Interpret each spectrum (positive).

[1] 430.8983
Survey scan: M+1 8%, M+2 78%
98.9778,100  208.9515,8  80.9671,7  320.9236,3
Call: Likely inorganic or metal-containing ion. Estimated probability 0.80. RT = 11.2 min Collision energy 15.

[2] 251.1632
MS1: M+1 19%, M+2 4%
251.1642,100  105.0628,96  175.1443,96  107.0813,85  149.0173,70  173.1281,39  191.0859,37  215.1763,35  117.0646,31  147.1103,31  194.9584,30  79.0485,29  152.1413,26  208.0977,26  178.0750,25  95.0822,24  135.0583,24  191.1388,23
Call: Tentative composition C15H23O3+. The call may need more than this one scan. Much of the strong signal is not assigned to this ion. RT = 11.3 min Collision energy 15.

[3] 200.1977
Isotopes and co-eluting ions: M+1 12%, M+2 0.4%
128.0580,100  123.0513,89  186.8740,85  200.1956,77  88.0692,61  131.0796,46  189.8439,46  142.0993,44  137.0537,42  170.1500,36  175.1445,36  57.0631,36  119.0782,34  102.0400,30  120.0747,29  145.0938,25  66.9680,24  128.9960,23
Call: Not annotated. RT = 11.5 min Collision energy 15.

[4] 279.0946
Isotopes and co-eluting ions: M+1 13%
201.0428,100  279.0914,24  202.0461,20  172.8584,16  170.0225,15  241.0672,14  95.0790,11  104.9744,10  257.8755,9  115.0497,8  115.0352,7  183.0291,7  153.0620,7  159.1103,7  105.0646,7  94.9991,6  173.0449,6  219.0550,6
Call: Tentative composition C18H16OP+. Much of the strong signal is not assigned to this ion. RT = 11.6 min Collision energy 15.

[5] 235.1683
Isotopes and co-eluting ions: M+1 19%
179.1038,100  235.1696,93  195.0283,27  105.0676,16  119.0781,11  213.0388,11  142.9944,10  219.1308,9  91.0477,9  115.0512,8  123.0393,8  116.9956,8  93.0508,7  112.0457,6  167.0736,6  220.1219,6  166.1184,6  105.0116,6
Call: Precursor loses C4H8 to 179.1038. Tentatively 3,5-Ditert-butyl-4-hydroxybenzaldehyde, CC(C)(C)c1cc(C=O)cc(C(C)(C)C)c1O (C15H22O2, [M+H]+). The call may need more than this one scan. Estimated probability 0.56. RT = 11.7 min Collision energy 15.
Ranked candidates for C15H22O2 [M+H]+: 3,5-Ditert-butyl-4-hydroxybenzaldehyde, CC(C)(C)c1cc(C=O)cc(C(C)(C)C)c1O (0.56); 3,5-Di-tert-butylsalicylaldehyde, CC(C)(C)c1cc(C=O)c(O)c(C(C)(C)C)c1 (0.03); something else (0.41)

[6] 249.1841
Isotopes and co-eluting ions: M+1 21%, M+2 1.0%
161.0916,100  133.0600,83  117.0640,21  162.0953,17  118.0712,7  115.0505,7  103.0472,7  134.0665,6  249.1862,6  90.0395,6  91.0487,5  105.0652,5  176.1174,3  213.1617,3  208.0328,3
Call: Tentative composition C16H25O2+. The call may need more than this one scan. Much of the strong signal is not assigned to this ion. RT = 11.7 min Collision energy 15.

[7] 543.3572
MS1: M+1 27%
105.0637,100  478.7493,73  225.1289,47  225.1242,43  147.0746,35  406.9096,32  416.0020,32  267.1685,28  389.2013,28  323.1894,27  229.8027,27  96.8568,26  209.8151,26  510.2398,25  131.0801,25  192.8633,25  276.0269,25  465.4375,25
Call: Likely multiply charged ion. Another ion of the same compound would help confirm this. Estimated probability 0.90. RT = 11.8 min Collision energy 15.

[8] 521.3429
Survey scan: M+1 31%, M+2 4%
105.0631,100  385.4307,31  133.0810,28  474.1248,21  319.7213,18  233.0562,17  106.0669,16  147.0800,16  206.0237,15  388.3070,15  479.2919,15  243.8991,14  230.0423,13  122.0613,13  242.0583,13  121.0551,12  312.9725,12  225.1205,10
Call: Likely multiply charged ion. Another ion of the same compound would help confirm this. Estimated probability 0.90. RT = 11.8 min Collision energy 15.

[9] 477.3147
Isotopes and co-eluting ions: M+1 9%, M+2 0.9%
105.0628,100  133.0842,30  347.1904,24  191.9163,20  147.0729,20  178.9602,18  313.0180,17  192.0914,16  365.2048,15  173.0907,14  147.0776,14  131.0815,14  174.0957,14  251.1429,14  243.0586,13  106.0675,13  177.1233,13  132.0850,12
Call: Likely multiply charged ion. Another ion of the same compound would help confirm this. Estimated probability 0.90. RT = 11.8 min Collision energy 15.

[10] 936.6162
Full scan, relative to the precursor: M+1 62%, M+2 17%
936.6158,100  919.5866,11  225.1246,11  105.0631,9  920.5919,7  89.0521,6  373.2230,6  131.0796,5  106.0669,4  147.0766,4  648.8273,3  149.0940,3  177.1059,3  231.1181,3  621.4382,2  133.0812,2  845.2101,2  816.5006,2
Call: Precursor loses NH3 to 919.5866. RT = 11.9 min Collision energy 15.

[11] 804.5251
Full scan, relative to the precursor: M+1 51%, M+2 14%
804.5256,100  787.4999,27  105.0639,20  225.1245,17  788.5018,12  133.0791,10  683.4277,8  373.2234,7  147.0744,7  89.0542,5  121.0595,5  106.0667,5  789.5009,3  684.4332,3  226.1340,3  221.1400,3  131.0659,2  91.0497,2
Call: Precursor loses NH3 to 787.4999. RT = 11.9 min Collision energy 15.

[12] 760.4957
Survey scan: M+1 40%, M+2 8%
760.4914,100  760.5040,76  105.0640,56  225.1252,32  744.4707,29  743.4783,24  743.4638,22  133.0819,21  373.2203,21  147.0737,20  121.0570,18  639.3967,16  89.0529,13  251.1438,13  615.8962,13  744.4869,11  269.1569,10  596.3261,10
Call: Precursor loses NH3 to 743.4638. RT = 12.0 min Collision energy 15.

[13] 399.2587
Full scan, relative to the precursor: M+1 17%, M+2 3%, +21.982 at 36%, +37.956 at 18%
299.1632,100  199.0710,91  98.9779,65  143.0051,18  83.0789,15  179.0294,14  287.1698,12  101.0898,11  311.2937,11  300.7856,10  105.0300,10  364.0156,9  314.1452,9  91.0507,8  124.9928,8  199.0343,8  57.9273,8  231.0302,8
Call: Tentative composition C19H35N4O5+. The call may need more than this one scan. Estimated probability 0.60. RT = 12.0 min Collision energy 15.

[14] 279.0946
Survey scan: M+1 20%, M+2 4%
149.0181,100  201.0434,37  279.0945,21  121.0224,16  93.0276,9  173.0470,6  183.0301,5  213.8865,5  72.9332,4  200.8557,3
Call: The ion is C18H16OP+. Much of the strong signal is not assigned to this ion. RT = 12.2 min Collision energy 15.

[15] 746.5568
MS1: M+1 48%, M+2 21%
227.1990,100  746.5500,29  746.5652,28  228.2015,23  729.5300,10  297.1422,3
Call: Precursor loses NH3 to 729.5300. Formula candidates: C41H82NO6P2+ (score 0.16, explains 78%). RT = 12.3 min Collision energy 15.

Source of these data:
Mass spectrometer: Waters SYNAPT G2-S
